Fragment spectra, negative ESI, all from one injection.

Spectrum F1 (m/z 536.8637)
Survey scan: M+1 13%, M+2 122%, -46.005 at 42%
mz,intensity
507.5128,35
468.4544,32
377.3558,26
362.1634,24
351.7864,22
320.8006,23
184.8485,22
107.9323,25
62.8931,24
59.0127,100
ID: Reads as inorganic or metal-containing ion. (p = 0.65). Retention time: 19.5 min. Collision energy 30.

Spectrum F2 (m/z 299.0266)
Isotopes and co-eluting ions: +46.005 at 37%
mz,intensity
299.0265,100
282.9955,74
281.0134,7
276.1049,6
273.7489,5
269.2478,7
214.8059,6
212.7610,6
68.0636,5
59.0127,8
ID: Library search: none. Tentative formulas, best first: C9H7N4O8- (40% of fragment height). Retention time: 19.5 min. Collision energy 30.

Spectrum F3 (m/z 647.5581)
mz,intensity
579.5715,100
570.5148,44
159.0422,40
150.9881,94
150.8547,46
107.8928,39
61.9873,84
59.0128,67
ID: Reads as inorganic or metal-containing ion. (p = 0.65) The spectrum may be mixed. Retention time: 19.5 min. Collision energy 30.

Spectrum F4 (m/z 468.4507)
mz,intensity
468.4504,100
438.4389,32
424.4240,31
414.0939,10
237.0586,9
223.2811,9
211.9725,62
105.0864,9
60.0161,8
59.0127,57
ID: The ion is C30H59O3-. What was isolated is the M+1 isotope of that ion. The spectrum may be mixed. Retention time: 19.5 min. Collision energy 30.

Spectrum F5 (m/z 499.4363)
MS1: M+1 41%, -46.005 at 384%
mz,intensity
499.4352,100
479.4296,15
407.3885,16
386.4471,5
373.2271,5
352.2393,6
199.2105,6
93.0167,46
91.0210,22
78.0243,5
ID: Tentative composition C30H59O5-. This ion alone may not settle the call. Retention time: 19.5 min. Collision energy 30.

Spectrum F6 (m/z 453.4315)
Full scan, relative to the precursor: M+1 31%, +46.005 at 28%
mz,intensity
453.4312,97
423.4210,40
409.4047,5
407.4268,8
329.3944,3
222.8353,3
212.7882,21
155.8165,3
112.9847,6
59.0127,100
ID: The ion is C29H57O3-. Retention time: 19.5 min. Collision energy 30.

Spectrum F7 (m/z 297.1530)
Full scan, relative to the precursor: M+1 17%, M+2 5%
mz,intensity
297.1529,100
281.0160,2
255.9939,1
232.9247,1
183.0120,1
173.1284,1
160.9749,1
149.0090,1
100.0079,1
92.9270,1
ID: Tentative composition C16H25O3S-. The call may need more than this one scan. Retention time: 19.5 min. Collision energy 30.

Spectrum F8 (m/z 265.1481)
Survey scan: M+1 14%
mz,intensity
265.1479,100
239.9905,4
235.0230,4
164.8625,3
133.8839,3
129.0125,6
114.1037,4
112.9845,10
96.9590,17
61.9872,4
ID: The ion is C12H25O4S-. This scan alone may not settle the call. Retention time: 19.5 min. Collision energy 30.

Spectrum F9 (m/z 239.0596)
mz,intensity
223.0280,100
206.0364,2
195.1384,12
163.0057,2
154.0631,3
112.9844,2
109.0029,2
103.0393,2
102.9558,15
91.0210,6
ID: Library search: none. Tentative formulas, best first: C8H15O6S- (41% of fragment height). Retention time: 19.6 min. Collision energy 30.

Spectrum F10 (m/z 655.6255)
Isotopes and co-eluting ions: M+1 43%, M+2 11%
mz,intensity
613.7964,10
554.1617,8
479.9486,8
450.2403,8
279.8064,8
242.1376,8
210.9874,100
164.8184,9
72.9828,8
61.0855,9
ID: Reads as inorganic or metal-containing ion. (p = 0.65). Retention time: 19.7 min. Collision energy 30.

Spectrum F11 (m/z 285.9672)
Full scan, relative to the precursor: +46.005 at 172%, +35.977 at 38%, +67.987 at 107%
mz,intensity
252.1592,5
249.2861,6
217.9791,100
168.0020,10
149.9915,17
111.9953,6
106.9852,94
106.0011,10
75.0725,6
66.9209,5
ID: Reads as inorganic or metal-containing ion. (p = 0.80). Retention time: 19.7 min. Collision energy 30.

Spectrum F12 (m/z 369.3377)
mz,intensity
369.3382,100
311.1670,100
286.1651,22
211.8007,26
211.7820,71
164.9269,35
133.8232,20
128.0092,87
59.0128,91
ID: Tentative composition C23H45O3-. Much of the strong signal is not assigned to this ion. Retention time: 19.7 min. Collision energy 30.

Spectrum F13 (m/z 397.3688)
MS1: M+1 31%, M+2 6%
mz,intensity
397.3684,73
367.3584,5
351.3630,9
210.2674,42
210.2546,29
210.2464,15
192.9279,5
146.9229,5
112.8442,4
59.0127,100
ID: The ion is C25H49O3-. Retention time: 19.7 min. Collision energy 30.

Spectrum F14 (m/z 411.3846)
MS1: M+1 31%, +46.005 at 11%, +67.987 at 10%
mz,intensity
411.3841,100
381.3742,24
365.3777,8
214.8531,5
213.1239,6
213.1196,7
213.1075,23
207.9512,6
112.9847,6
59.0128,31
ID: Tentative composition C26H51O3-. Retention time: 19.7 min. Collision energy 30.

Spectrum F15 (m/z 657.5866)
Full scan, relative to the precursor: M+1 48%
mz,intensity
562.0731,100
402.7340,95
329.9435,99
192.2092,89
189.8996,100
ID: Reads as inorganic or metal-containing ion. (p = 0.65). Retention time: 19.7 min. Collision energy 30.

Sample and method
Acquired on: Thermo Q Exactive HF-X Orbitrap
Preparation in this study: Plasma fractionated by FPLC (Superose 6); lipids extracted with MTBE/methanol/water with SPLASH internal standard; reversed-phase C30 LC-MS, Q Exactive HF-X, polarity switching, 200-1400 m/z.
Method: reversed phase C30, polarity switching
Run type: pooled QC
Sample metadata: sample source: Plasma VLDL Fraction; material: Blood (plasma); sec fraction: QC Pool
Title: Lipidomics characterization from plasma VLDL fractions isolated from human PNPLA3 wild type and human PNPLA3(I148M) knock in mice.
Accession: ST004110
